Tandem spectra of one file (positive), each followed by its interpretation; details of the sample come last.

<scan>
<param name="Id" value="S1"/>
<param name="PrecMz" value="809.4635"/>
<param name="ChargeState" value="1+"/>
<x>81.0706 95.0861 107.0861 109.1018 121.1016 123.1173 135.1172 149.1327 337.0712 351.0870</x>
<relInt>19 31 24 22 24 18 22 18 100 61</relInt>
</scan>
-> Low-mass fragments fit 109.1018 C8H13+, 107.0861 C8H11+, 95.0861 C7H11+, 81.0706 C6H9+. It comes off at 7.3 min.

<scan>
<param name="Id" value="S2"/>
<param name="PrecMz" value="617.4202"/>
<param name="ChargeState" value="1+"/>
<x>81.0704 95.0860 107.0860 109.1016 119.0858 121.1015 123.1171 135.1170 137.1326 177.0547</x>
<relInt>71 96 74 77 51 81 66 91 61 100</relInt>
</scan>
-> Low-mass fragments fit 137.1326 C10H17+, 119.0858 C9H11+, 109.1016 C8H13+, 107.0860 C8H11+, 95.0860 C7H11+, 81.0704 C6H9+. It comes off at 7.7 min.

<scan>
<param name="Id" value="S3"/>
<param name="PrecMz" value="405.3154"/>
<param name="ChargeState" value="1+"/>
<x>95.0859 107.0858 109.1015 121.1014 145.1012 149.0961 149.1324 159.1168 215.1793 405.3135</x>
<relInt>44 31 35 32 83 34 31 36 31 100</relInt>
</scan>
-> Low-mass fragments fit 109.1015 C8H13+, 107.0858 C8H11+, 95.0859 C7H11+. It comes off at 6.4 min.

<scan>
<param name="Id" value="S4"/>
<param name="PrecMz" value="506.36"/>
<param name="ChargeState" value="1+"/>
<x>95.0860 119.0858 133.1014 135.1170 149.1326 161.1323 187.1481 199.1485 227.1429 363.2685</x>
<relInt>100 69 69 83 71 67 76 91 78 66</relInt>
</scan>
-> Low-mass fragments fit 119.0858 C9H11+, 95.0860 C7H11+. It comes off at 5.0 min.

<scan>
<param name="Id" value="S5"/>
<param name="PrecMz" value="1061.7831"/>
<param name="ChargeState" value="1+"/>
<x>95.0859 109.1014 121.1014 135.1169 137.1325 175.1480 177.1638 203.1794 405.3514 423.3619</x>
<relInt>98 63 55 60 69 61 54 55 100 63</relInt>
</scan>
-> Low-mass fragments fit 137.1325 C10H17+, 109.1014 C8H13+, 95.0859 C7H11+. It comes off at 7.6 min.

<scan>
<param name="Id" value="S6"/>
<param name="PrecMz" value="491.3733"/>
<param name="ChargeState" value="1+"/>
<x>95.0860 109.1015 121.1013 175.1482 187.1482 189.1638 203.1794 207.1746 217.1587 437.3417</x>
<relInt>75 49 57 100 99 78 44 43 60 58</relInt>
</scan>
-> Low-mass fragments fit 109.1015 C8H13+, 95.0860 C7H11+. It comes off at 5.6 min.

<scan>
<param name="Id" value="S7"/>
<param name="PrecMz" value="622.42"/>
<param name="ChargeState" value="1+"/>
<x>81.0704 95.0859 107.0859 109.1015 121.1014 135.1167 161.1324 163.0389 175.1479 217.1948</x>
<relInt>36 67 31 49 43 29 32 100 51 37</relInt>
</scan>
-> Best ion formula, uncertain: C39H57O6+. What was isolated is the M+1 isotope of that ion. It comes off at 7.6 min.

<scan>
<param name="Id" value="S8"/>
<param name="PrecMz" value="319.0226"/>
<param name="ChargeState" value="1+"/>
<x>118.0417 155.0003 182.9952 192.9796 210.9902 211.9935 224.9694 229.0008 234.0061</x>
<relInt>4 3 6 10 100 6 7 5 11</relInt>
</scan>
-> No annotation. It comes off at 7.4 min.

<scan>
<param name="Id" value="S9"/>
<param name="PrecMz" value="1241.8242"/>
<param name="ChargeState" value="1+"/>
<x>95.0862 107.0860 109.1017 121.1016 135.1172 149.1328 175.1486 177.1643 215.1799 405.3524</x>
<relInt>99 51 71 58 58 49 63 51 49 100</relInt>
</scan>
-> Low-mass fragments fit 109.1017 C8H13+, 107.0860 C8H11+, 95.0862 C7H11+. It comes off at 7.4 min.

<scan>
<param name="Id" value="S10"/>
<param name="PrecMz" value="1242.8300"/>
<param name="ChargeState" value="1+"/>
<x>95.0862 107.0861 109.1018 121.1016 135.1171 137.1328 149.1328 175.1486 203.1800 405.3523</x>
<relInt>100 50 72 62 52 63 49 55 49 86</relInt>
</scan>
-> Low-mass fragments fit 137.1328 C10H17+, 109.1018 C8H13+, 107.0861 C8H11+, 95.0862 C7H11+. It comes off at 7.4 min.

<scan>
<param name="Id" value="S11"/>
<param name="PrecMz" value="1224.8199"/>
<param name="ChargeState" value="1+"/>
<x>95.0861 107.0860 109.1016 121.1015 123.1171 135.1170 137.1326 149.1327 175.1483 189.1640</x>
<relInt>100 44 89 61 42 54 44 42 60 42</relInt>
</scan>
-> Low-mass fragments fit 137.1326 C10H17+, 109.1016 C8H13+, 107.0860 C8H11+, 95.0861 C7H11+. It comes off at 7.4 min.

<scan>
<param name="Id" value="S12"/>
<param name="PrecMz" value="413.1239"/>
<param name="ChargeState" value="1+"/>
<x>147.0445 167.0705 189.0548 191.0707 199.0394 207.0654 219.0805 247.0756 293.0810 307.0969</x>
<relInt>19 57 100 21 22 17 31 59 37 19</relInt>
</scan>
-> Unassigned. It comes off at 7.5 min.

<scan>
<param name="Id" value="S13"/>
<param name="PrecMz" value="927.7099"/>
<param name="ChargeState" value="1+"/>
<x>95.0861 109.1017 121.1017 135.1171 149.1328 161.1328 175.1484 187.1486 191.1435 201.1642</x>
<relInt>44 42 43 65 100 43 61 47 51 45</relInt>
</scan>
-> Low-mass fragments fit 109.1017 C8H13+, 95.0861 C7H11+. It comes off at 5.1 min.

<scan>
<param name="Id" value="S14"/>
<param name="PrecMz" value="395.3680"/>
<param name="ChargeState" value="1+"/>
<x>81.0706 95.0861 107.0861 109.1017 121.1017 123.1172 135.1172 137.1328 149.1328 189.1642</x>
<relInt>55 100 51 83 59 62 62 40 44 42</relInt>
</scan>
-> Low-mass fragments fit 137.1328 C10H17+, 109.1017 C8H13+, 107.0861 C8H11+, 95.0861 C7H11+, 81.0706 C6H9+. It comes off at 6.7 min.

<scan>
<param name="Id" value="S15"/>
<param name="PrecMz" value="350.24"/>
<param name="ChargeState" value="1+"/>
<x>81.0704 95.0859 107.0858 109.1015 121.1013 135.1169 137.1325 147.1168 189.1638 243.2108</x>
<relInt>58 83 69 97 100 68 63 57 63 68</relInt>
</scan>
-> Tentatively agathicacid 15-methylester, C=C1CCC2C(C)(C(=O)O)CCCC2(C)C1CCC(C)=CC(=O)OC or a related isomer (C21H32O4, [M+H]+). What was isolated is the M+1 isotope of that ion. It comes off at 6.0 min.

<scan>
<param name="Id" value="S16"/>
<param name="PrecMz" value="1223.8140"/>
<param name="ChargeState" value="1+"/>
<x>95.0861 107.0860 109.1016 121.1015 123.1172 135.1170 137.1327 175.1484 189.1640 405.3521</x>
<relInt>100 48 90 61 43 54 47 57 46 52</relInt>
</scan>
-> Low-mass fragments fit 137.1327 C10H17+, 109.1016 C8H13+, 107.0860 C8H11+, 95.0861 C7H11+. It comes off at 7.4 min.

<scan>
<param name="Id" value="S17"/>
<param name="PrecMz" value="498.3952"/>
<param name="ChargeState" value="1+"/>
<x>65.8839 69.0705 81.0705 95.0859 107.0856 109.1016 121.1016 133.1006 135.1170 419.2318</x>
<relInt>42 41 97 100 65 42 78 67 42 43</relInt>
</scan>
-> Low-mass fragments fit 109.1016 C8H13+, 107.0856 C8H11+, 95.0859 C7H11+, 81.0705 C6H9+, 69.0705 C5H9+. It comes off at 6.6 min.

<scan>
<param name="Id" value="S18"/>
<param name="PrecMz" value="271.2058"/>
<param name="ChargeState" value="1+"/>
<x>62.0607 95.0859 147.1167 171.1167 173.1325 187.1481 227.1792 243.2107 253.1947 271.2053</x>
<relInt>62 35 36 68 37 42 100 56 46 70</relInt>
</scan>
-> Low-mass fragments fit 171.1167 C13H15+, 95.0859 C7H11+, 62.0607 C2H8NO+. It comes off at 6.1 min.

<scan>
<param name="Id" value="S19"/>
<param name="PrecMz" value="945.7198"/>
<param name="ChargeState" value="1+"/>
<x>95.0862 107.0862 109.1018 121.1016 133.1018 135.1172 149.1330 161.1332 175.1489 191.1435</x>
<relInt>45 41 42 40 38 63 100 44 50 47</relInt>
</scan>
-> Low-mass fragments fit 109.1018 C8H13+, 107.0862 C8H11+, 95.0862 C7H11+. It comes off at 5.1 min.

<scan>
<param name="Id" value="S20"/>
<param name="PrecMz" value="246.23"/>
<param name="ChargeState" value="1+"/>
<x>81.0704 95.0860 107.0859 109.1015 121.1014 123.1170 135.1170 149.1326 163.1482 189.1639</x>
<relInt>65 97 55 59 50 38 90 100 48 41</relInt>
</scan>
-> Unassigned. It comes off at 6.5 min.

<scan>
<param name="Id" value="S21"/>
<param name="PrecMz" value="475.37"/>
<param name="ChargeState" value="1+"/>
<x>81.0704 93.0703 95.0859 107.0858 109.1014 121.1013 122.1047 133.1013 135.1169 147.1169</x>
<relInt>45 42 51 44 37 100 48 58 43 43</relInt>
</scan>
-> Low-mass fragments fit 109.1014 C8H13+, 107.0858 C8H11+, 95.0859 C7H11+, 93.0703 C7H9+, 81.0704 C6H9+. It comes off at 4.7 min.

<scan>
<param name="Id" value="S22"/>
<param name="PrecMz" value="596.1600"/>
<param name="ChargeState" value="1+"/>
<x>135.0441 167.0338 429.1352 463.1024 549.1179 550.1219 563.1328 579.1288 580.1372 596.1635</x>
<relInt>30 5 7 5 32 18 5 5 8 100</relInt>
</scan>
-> Best ion formula, uncertain: C34H27O10+. What was isolated is the M+1 isotope of that ion. It comes off at 6.3 min.

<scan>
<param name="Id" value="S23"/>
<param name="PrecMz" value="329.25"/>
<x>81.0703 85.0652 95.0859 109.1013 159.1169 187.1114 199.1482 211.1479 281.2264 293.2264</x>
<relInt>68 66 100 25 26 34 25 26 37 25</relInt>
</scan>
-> Low-mass fragments fit 109.1013 C8H13+, 95.0859 C7H11+, 85.0652 C5H9O+, 81.0703 C6H9+. It comes off at 6.4 min.

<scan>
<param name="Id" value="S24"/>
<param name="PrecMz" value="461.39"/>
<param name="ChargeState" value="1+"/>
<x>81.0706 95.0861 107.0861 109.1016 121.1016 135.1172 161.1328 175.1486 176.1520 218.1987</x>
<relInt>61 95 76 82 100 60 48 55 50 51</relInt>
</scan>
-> Low-mass fragments fit 109.1016 C8H13+, 107.0861 C8H11+, 95.0861 C7H11+, 81.0706 C6H9+. It comes off at 6.8 min.

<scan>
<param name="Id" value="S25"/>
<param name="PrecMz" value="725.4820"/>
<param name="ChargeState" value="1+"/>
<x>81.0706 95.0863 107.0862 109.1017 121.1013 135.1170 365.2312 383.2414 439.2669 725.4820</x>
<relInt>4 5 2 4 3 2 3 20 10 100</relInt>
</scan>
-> Low-mass fragments fit 109.1017 C8H13+, 107.0862 C8H11+, 95.0863 C7H11+, 81.0706 C6H9+. It comes off at 7.1 min.

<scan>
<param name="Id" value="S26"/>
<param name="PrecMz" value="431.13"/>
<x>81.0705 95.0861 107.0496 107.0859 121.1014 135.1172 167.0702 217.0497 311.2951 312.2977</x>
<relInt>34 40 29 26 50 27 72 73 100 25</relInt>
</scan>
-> Low-mass fragments fit 107.0859 C8H11+, 107.0496 C7H7O+, 95.0861 C7H11+, 81.0705 C6H9+. It comes off at 7.0 min.

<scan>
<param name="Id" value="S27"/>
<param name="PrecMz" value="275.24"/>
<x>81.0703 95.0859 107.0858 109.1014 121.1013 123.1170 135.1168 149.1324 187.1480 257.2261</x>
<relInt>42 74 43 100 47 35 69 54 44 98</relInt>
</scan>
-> Unassigned. It comes off at 4.7 min.

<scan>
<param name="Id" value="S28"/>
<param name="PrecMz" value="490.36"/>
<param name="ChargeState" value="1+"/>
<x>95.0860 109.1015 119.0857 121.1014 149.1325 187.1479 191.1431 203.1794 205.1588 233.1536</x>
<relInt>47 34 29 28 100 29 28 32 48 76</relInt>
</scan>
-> Ion C30H49O5+, likely [M+H]+ of C30H48O5; structure open. What was isolated is the M+1 isotope of that ion. It comes off at 6.0 min.

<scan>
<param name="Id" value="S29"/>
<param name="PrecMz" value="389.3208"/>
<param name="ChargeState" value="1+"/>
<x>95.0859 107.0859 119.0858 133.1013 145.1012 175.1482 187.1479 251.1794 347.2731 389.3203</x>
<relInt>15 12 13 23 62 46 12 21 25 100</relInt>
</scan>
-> Low-mass fragments fit 119.0858 C9H11+, 107.0859 C8H11+, 95.0859 C7H11+. It comes off at 6.2 min.

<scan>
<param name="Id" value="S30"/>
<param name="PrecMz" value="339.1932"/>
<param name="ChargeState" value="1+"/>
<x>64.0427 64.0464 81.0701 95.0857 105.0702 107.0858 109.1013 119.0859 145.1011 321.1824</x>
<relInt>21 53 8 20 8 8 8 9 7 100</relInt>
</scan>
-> Low-mass fragments fit 119.0859 C9H11+, 109.1013 C8H13+, 107.0858 C8H11+, 105.0702 C8H9+, 95.0857 C7H11+, 81.0701 C6H9+. It comes off at 5.3 min.

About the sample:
Organism or sample type: Euphorbiaceae
Instrument: Q-Exactive Plus
Preparation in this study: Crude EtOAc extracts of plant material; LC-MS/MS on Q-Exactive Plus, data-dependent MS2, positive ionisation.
Extract: ethyl acetate
Setting: New Caledonia
Material: plant crude extract
Method: Q-Exactive Plus, ddMS2, positive mode
Data set: New Caledonian Euphorbiaceae part2
Repository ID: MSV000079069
